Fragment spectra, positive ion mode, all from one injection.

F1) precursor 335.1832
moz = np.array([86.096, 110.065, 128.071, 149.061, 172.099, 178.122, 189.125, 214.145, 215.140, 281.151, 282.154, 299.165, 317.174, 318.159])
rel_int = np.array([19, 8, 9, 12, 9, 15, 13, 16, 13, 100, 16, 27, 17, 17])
ion = ["C5H12N+", "", "C6H10NO2+", "", "", "C11H16NO+", "", "C11H20NO3+", "C10H19N2O3+", "C14H21N2O4+ loss of 3 H2O", "", "", "C14H25N2O6+ loss of H2O", ""]
Annotation: Tentative composition C14H27N2O7+. A better scan would help confirm this. (p = 0.70). RT 150 s.

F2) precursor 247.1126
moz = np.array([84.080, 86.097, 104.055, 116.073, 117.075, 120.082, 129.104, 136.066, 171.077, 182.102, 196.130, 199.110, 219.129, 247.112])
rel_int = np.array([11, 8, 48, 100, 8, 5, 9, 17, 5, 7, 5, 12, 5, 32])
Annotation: Tentative composition C10H19N2O3S+. Much of the strong signal is not assigned to this ion. RT 150 s.

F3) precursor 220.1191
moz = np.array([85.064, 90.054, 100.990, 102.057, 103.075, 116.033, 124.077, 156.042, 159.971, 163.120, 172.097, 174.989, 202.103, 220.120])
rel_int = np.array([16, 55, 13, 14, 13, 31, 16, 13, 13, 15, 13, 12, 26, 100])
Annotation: By mass alone: 90.054 C3H8NO2+. RT 148 s.

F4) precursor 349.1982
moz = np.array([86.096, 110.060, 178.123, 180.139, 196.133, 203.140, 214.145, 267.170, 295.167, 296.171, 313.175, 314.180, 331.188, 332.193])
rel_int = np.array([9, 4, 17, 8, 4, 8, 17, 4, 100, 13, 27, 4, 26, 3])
ion = ["C5H12N+", "C6H8NO+", "C11H16NO+", "C11H18NO+", "C11H18NO2+", "C9H19N2O3+", "C11H20NO3+", "", "C15H23N2O4+ loss of 3 H2O", "", "C15H25N2O5+ loss of 2 H2O", "", "C15H27N2O6+ loss of H2O", ""]
Annotation: C15H29N2O7+; most likely C15H28N2O7 as [M+H]+. No structure assigned. (p = 0.85). RT 147 s.

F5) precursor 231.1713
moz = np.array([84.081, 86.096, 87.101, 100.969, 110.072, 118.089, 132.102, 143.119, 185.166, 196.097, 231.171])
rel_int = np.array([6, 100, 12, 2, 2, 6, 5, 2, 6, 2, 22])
ion = ["C5H10N+", "C5H12N+", "", "", "", "", "C6H14NO2+ loss of C5H9NO", "", "C10H21N2O+ loss of CH2O2", "", "precursor"]
Annotation: Tentatively H-Ile-Val-OH, CCC(C)C(N)C(=O)NC(C(=O)O)C(C)C or a related isomer (C11H22N2O3, [M+H]+). Likely class: Carboxylic acids and derivatives. (p = 0.54). RT 151 s.
Chance of each structure for C11H22N2O3 [M+H]+: H-Ile-Val-OH, CCC(C)C(N)C(=O)NC(C(=O)O)C(C)C: 0.49; Leucylvaline, CC(C)CC(N)C(=O)NC(C(=O)O)C(C)C: 0.06; something else: 0.45

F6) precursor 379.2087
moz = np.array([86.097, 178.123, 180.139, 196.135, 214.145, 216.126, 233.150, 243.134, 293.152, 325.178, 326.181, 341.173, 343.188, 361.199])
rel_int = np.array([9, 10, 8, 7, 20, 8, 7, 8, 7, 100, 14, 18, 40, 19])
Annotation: Formula candidates: C16H31N2O8+ (93% of fragment height). If right, neutral C16H30N2O8, [M+H]+. If C16H31N2O8+: fragments: 361.199 C16H29N2O7+, 343.188 C16H27N2O6+, 325.178 C16H25N2O5+, 293.152 C15H21N2O4+, 243.134 C11H19N2O4+, 233.150 C10H21N2O4+, 214.145 C11H20NO3+, 196.135 C11H18NO2+, 180.139 C11H18NO+, 178.123 C11H16NO+, 86.097 C5H12N+. Neutral losses: H2O to 361.199, 2 H2O to 343.188, 3 H2O to 325.178. RT 148 s.

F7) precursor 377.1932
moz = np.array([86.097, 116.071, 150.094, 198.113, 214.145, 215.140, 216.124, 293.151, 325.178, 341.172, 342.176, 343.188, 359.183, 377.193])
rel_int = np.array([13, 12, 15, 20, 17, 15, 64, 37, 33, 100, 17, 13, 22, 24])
ion = ["C5H12N+", "C5H10NO2+", "", "C10H16NO3+", "C11H20NO3+", "C10H19N2O3+", "C10H18NO4+", "C15H21N2O4+ loss of CH8O4", "", "C16H25N2O6+ loss of 2 H2O", "", "", "C16H27N2O7+ loss of H2O", "precursor"]
Annotation: C16H29N2O8+; most likely C16H28N2O8 as [M+H]+. No structure assigned. (p = 0.80). RT 151 s.

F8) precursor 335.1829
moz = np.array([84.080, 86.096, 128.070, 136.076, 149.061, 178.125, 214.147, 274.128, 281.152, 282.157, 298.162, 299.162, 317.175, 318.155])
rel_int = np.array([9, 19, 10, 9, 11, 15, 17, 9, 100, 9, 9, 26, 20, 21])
ion = ["C5H10N+", "C5H12N+", "C6H10NO2+", "C8H10NO+", "C9H9O2+", "", "", "C12H20NO6+ loss of C2H7NO", "C14H21N2O4+ loss of 3 H2O", "", "", "C14H23N2O5+ loss of 2 H2O", "", "C14H24NO7+ loss of NH3"]
Annotation: Tentative composition C14H27N2O7+. A better scan would help confirm this. (p = 0.70). RT 149 s.

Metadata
Sample origin: Homo sapiens
Instrument: maXis
Sample: extract: 90% ethanol; cesarean delivery: No; treatment: antibiotic use: Never; material: stool; clinical group: rotavirus vaccine responder
Project: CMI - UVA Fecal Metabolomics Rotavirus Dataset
